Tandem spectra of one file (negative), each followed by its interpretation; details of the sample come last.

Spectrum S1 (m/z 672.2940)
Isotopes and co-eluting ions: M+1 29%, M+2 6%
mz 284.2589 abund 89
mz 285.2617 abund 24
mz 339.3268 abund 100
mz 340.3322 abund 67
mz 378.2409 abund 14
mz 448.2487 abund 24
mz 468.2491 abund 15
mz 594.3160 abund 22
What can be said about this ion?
Tentative formulas, best first: C38H46N3O4S2-, score 0.10. Retention time: 9.9 min.

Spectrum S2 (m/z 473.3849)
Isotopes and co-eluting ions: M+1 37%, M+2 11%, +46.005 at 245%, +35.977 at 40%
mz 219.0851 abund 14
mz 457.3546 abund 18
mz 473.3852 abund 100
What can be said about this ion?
Ion formula probably C27H53O6-. Another ion of the same compound would help confirm this. Retention time: 9.8 min.
Peak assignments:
- 457.3546: C26H49O6- loss of CH4
- 473.3852: precursor

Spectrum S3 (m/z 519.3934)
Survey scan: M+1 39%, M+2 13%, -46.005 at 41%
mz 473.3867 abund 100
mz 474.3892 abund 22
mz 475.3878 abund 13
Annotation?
Ion formula probably C28H55O8-. Retention time: 9.9 min.
Peak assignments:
- 473.3867: C27H53O6- loss of CH2O2

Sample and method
Organism: Asparagopsis taxiformis
Mass spectrometer: Bruker timsTOF
Preparation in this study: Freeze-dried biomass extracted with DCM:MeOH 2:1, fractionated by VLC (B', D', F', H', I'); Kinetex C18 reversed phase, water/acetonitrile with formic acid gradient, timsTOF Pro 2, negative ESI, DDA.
Material: gametophyte thalli
Sampling year: 2022
Time: Winter
Sample: chromatography: Reversed phase; Phenomenex Kinetex C18 (50 x 2.1mm,1.7um)
Study: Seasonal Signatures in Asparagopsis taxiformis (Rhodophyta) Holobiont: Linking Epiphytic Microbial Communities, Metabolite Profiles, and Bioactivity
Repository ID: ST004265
